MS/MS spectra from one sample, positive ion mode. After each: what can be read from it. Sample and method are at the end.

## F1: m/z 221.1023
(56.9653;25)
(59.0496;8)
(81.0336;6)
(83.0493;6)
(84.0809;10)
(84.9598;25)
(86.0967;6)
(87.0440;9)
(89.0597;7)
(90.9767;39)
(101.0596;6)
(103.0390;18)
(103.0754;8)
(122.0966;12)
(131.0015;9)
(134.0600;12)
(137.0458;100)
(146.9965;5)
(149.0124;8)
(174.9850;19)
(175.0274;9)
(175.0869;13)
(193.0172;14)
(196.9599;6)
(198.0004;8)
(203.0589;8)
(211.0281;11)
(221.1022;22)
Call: The ion is C10H13N4O2+. A better scan would help confirm this. Retention 1.0 min.

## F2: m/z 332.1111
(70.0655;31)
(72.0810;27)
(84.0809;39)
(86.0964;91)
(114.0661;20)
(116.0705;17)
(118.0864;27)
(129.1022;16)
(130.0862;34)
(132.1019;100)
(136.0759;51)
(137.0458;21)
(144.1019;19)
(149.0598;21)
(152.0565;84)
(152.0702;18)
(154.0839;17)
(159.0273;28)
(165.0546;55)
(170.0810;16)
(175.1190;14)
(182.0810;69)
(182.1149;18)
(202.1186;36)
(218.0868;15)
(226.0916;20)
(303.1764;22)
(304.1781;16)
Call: Fragments with one fitting formula: 136.0759 C8H10NO+, 118.0864 C5H12NO2+, 116.0705 C5H10NO2+, 114.0661 C4H8N3O+, 86.0964 C5H12N+, 84.0809 C5H10N+, 72.0810 C4H10N+, 70.0655 C4H8N+. Retention 0.3 min.

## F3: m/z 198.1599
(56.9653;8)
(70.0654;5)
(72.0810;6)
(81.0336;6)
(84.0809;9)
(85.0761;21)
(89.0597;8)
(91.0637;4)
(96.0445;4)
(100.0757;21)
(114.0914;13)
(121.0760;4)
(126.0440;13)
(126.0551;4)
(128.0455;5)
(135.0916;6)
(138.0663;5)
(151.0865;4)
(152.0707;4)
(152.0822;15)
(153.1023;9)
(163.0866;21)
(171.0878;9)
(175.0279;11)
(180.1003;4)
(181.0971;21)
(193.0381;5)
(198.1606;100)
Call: Best ion formula, uncertain: C10H20N3O+. A better scan would help confirm this. Retention 0.4 min.

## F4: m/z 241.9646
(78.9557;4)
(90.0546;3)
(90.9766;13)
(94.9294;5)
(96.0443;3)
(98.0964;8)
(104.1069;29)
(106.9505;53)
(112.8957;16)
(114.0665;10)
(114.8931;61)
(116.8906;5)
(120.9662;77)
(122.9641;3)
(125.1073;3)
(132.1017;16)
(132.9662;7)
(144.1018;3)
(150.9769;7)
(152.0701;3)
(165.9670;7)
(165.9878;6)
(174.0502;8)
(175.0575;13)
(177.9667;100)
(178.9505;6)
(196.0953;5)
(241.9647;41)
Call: Reads as inorganic or metal-containing ion. Retention 0.3 min.

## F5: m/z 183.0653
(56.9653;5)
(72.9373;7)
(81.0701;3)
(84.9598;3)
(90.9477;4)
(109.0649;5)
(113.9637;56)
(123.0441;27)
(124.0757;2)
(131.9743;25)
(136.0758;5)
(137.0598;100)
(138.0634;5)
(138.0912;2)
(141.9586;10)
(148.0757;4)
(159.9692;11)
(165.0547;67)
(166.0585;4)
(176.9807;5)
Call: Ion C9H11O4+, likely [M+H]+ of C9H10O4; structure open. A better scan would help confirm this. Retention 1.1 min.
Peaks:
- 109.0649 C7H9O+ loss of C2H2O3
- 123.0441 C7H7O2+ loss of C2H4O2
- 137.0598 C8H9O2+ loss of CH2O2
- 165.0547 C9H9O3+ loss of H2O
Possible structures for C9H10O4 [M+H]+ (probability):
- 10% Hydroxyphenyllactic acid, O=C(O)C(O)Cc1ccc(O)cc1
- 7% 3,5-Dihydroxyphenylpropionoic acid, O=C(O)CCc1cc(O)cc(O)c1
- 5% O=C(O)CCc1ccc(O)cc1O
- 4% Dihydrocaffeic acid, O=C(O)CCc1ccc(O)c(O)c1
- 3% Dictyofuran A, Cc1cc2c(o1)CC(O)C(O)C2=O
- 71% something else

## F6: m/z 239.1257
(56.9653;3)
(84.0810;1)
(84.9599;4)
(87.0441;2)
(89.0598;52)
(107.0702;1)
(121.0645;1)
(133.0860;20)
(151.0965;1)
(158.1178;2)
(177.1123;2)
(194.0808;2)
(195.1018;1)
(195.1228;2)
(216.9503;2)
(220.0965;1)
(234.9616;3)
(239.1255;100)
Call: Best ion formula, uncertain: C11H20NaO4+. A better scan would help confirm this. Retention 1.9 min.
Peaks:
- 89.0598 C4H9O2+ loss of C7H11NaO2
- 239.1255 C11H20NaO4+ (precursor)

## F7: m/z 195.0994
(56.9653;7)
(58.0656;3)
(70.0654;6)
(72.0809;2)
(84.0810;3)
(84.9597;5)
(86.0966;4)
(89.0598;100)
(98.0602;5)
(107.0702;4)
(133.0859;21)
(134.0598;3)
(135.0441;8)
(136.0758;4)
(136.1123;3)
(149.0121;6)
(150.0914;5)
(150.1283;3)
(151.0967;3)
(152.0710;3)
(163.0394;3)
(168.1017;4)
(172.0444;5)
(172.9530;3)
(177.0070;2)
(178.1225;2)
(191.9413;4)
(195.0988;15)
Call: Fragments with one fitting formula: 150.0914 C9H12NO+, 89.0598 C4H9O2+, 70.0654 C4H8N+. Retention 1.4 min.

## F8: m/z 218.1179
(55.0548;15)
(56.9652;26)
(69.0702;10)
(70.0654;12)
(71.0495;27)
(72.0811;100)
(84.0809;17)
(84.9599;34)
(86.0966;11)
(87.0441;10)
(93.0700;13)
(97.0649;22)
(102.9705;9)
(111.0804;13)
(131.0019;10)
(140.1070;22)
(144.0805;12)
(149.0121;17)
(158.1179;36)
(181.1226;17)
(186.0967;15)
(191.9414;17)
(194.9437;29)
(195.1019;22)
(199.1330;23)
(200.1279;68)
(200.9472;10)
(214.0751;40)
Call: The ion is C13H16NO2+. A better scan would help confirm this. Retention 1.9 min.

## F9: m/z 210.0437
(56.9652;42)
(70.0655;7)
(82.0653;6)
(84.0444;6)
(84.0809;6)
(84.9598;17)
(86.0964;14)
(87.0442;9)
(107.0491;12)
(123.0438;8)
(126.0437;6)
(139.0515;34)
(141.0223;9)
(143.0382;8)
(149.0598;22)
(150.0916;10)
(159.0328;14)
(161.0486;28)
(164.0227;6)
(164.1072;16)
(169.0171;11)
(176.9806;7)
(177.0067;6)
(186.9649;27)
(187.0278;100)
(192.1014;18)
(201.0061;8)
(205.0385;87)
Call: Likely calcium adduct ion: CaC8H12NO3+. Retention 0.8 min.

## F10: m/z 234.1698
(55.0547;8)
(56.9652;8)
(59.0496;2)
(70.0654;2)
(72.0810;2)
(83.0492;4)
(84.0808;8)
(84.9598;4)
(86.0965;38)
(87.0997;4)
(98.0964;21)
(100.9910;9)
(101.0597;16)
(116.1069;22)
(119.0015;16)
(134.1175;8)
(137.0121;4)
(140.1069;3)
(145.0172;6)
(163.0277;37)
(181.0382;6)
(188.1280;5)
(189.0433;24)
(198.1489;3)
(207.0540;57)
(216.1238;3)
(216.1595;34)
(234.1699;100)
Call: Best ion formula, uncertain: C11H24NO4+. Retention 0.4 min.

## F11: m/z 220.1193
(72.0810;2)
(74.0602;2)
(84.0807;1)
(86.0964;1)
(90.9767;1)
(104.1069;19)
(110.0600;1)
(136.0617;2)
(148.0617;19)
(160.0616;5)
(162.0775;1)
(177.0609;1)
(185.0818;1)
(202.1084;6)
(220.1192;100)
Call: Likely Zeatin, CC(=CCNc1nc[nH]c2ncnc1-2)CO (C10H13N5O, [M+H]+). Retention 0.3 min.
Peaks:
- 72.0810 C4H10N+ loss of C6H4N4O
- 74.0602 C3H8NO+ loss of C7H6N4
- 110.0600 C6H8NO+ loss of C4H6N4
- 136.0617 C5H6N5+ protonated adenine
- 148.0617 C6H6N5+ loss of C4H8O
- 160.0616 C7H6N5+ loss of C3H8O
- 185.0818 C10H9N4+ loss of H2O + NH3
- 202.1084 C10H12N5+ loss of H2O
- 220.1192 C10H14N5O+ (precursor)
Possible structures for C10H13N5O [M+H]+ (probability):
- 86% Zeatin, CC(=CCNc1nc[nH]c2ncnc1-2)CO
- 14% something else

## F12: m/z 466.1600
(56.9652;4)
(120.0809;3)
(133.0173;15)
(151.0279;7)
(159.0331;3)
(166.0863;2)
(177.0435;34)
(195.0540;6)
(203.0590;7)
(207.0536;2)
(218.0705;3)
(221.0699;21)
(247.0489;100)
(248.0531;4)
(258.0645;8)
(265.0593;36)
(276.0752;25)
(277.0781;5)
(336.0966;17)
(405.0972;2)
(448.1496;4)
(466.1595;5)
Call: Candidate ion formulas, none certain: C20H30NNaO8P+, score 0.12. Retention 0.5 min.

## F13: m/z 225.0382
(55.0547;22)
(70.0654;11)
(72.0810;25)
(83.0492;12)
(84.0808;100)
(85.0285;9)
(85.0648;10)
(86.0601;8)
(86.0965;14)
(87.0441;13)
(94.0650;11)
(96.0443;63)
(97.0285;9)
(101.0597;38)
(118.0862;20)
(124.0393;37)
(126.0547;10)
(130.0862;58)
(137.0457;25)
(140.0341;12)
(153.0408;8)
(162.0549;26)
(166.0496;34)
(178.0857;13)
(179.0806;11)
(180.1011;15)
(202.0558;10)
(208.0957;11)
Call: Fragments with one fitting formula: 97.0285 C5H5O2+, 87.0441 C4H7O2+, 85.0285 C4H5O2+, 83.0492 C5H7O+, 55.0547 C4H7+. Retention 0.3 min.

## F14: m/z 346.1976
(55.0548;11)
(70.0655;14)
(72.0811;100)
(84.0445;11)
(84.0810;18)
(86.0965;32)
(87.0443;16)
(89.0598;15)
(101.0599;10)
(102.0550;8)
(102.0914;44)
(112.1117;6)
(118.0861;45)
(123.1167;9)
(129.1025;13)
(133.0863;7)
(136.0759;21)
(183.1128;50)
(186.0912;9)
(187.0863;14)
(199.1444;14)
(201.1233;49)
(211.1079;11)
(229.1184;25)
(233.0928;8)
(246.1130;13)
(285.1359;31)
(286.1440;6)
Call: Ion C15H28N3O6+, likely [M+H]+ of C15H27N3O6; structure open. A better scan would help confirm this. Retention 1.0 min.
Peaks:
- 55.0548 C4H7+
- 70.0655 C4H8N+
- 72.0811 C4H10N+
- 84.0445 C4H6NO+
- 84.0810 C5H10N+
- 86.0965 C5H12N+
- 87.0443 C4H7O2+
- 89.0598 C4H9O2+
- 101.0599 C5H9O2+
- 102.0550 C4H8NO2+
- 102.0914 C5H12NO+
- 112.1117 C7H14N+
- 118.0861 C5H12NO2+
- 123.1167 C9H15+
- 129.1025 C6H13N2O+
- 136.0759 C8H10NO+
- 183.1128 C9H15N2O2+ loss of C6H13NO4
- 186.0912 C12H12NO+ loss of C3H16N2O5
- 187.0863 C11H11N2O+ loss of C4H17NO5
- 199.1444 C10H19N2O2+ loss of C5H9NO4
- 201.1233 C9H17N2O3+ loss of C6H11NO3
- 211.1079 C10H15N2O3+ loss of C5H13NO3
- 229.1184 C10H17N2O4+ loss of C5H11NO2
- 233.0928 C12H13N2O3+ loss of C3H15NO3
- 246.1130 C14H16NO3+ loss of CH12N2O3
Possible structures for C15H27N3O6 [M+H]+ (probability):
- 39% Glu-Val-Val, CC(C)C(NC(=O)C(NC(=O)C(N)CCC(=O)O)C(C)C)C(=O)O
- 4% Leu-Asp-Val, CC(C)CC(N)C(=O)NC(CC(=O)O)C(=O)NC(C(=O)O)C(C)C
- 4% Asp-Leu-Val, CC(C)CC(NC(=O)C(N)CC(=O)O)C(=O)NC(C(=O)O)C(C)C
- 53% something else

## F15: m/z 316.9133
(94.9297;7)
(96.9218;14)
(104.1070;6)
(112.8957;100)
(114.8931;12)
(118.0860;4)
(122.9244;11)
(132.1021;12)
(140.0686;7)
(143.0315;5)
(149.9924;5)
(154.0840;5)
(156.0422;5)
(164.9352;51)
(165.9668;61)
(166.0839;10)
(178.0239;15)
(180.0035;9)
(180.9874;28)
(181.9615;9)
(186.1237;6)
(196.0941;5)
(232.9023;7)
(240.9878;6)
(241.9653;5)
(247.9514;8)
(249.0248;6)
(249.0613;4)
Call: Fragments with one fitting formula: 104.1070 C5H14NO+. Retention 0.3 min.

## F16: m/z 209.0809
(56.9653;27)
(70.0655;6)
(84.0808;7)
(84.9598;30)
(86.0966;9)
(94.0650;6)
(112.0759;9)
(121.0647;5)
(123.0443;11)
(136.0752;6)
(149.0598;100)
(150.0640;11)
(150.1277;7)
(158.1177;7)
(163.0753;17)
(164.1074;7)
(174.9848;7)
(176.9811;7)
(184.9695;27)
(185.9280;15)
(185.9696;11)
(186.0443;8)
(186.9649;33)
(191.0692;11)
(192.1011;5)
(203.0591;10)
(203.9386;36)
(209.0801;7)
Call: The ion is C11H13O4+. Retention 1.8 min.

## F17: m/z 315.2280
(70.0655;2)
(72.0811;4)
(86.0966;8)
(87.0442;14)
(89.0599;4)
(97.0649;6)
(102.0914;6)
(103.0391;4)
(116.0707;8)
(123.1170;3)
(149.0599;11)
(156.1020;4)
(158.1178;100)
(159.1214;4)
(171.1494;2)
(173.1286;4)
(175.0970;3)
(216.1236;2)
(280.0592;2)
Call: Best ion formula, uncertain: C16H31N2O4+. Retention 1.8 min.
Peaks:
- 72.0811 C4H10N+
- 86.0966 C5H12N+
- 87.0442 C4H7O2+
- 97.0649 C6H9O+
- 102.0914 C5H12NO+
- 103.0391 C4H7O3+
- 116.0707 C5H10NO2+ loss of C11H21NO2
- 149.0599 C9H9O2+ loss of C7H22N2O2
- 156.1020 C8H14NO2+ loss of C8H17NO2
- 158.1178 C8H16NO2+ loss of C8H15NO2

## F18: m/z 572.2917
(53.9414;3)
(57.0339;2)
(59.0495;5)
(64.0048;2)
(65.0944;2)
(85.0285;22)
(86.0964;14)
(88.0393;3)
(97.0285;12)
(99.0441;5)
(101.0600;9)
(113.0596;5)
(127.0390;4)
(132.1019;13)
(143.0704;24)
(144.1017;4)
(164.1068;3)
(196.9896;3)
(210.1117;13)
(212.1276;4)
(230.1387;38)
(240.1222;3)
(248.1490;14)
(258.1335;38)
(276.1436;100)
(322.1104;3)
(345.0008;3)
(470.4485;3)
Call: Ion C24H46NO14+, likely [M+H]+ of C24H45NO14; structure open. Retention 1.8 min.
Peaks:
- 59.0495 C3H7O+
- 85.0285 C4H5O2+
- 86.0964 C5H12N+
- 97.0285 C5H5O2+
- 99.0441 C5H7O2+
- 101.0600 C5H9O2+
- 113.0596 C6H9O2+
- 127.0390 C6H7O3+
- 132.1019 C6H14NO2+
- 143.0704 C7H11O3+
- 210.1117 C11H16NO3+
- 212.1276 C11H18NO3+
- 230.1387 C11H20NO4+
- 248.1490 C11H22NO5+
- 258.1335 C12H20NO5+
- 276.1436 C12H22NO6+

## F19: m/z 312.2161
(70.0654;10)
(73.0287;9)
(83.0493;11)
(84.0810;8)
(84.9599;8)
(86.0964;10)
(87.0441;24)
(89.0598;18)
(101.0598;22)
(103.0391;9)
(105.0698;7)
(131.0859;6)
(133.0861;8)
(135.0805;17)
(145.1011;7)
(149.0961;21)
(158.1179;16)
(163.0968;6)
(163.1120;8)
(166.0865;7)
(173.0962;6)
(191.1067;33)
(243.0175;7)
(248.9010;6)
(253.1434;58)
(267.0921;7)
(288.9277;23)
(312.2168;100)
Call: Best ion formula, uncertain: C17H30NO4+. Retention 1.8 min.
Peaks:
- 70.0654 C4H8N+
- 73.0287 C3H5O2+
- 83.0493 C5H7O+
- 84.0810 C5H10N+
- 86.0964 C5H12N+
- 87.0441 C4H7O2+
- 101.0598 C5H9O2+
- 103.0391 C4H7O3+
- 105.0698 C8H9+
- 131.0859 C10H11+ loss of C7H19NO4
- 135.0805 C9H11O+ loss of C8H19NO3
- 145.1011 C11H13+ loss of C6H17NO4
- 149.0961 C10H13O+ loss of C7H17NO3
- 158.1179 C8H16NO2+ loss of C9H14O2
- 163.0968 C7H15O4+ loss of C10H15N
- 163.1120 C11H15O+ loss of C6H15NO3
- 166.0865 C9H12NO2+ loss of C8H18O2
- 253.1434 C14H21O4+ loss of C3H9N
- 312.2168 C17H30NO4+ (precursor)

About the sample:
Organism or sample type: Homo sapiens
Instrument: Q Exactive
Study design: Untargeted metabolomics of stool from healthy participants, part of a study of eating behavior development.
Method: C18 RP-UHPLC, Q Exactive, positive mode
Clinical group: healthy
Material: stool
Extract: ethanol-water (9:1)
Project: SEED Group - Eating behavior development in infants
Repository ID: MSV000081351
